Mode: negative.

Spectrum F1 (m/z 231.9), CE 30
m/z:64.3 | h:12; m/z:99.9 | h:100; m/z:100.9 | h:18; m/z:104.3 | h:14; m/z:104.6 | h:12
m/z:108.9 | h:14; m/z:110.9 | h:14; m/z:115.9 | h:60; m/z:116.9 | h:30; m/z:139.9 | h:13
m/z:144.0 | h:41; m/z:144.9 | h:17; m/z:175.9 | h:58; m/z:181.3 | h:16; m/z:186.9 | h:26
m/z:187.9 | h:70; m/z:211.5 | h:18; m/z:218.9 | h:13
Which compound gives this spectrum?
Likely inorganic or metal-containing ion. This scan alone may not settle the call. Confidence 0.78. tR 0.8 min.

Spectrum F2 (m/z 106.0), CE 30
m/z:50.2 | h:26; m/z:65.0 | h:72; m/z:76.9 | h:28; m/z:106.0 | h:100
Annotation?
Likely formula C5H5N3 ([M-H]-, ion C5H4N3-). This scan alone may not settle the call. Confidence 0.88. tR 0.8 min.

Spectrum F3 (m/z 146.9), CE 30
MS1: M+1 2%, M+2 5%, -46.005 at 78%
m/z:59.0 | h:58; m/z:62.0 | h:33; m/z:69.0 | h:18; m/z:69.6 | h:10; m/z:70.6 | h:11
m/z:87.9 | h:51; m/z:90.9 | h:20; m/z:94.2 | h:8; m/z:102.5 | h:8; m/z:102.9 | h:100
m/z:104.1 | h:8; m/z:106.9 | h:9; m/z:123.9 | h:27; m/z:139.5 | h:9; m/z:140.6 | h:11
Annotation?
Likely inorganic or metal-containing ion. This scan alone may not settle the call. Confidence 0.78. tR 0.8 min.

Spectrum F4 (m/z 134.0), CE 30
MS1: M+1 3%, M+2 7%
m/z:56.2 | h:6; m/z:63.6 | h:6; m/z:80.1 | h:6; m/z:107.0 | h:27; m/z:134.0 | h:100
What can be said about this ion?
Likely formula C5H5N5 ([M-H]-, ion C5H4N5-). This scan alone may not settle the call. Confidence 0.88. tR 1.1 min.
Ranked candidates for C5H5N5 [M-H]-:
  Adenine, Nc1nc[nH]c2ncnc1-2, p=39%
  not listed, p=61%

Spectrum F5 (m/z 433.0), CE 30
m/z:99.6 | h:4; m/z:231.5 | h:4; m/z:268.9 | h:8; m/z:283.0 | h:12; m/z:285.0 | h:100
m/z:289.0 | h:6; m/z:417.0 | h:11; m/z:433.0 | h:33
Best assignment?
Likely inorganic or metal-containing ion. This scan alone may not settle the call. Confidence 0.78. The spectrum may be mixed. tR 1.3 min.

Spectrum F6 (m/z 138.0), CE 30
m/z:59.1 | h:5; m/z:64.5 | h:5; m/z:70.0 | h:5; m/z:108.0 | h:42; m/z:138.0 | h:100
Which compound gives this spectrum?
Composition C6H4NO3-; not identified further. This scan alone may not settle the call. tR 1.3 min.

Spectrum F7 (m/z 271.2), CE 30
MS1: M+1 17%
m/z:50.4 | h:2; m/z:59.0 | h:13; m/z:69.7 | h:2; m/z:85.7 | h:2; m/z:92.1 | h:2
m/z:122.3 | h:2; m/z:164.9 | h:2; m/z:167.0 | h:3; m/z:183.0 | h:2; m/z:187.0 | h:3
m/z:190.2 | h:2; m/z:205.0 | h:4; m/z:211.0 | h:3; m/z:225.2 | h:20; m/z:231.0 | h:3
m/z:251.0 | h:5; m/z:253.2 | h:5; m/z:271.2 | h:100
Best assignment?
Composition C16H31O3-; not identified further. This scan alone may not settle the call. Confidence 0.95. tR 1.3 min.

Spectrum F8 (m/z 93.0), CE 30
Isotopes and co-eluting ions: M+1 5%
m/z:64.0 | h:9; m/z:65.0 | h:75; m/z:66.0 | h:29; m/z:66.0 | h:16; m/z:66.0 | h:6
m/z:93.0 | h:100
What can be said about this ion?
Best ion formula, uncertain: C4HN2O-. The call may need more than this one scan. Confidence 0.50. tR 1.3 min.

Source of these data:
MS platform: Thermo Q Exactive HF hybrid Orbitrap
This injection: run type: pooled QC; chromatography: HILIC; XBridge BEH Amide (100 x 2.1mm,2.5um); material: HEK cells
Project: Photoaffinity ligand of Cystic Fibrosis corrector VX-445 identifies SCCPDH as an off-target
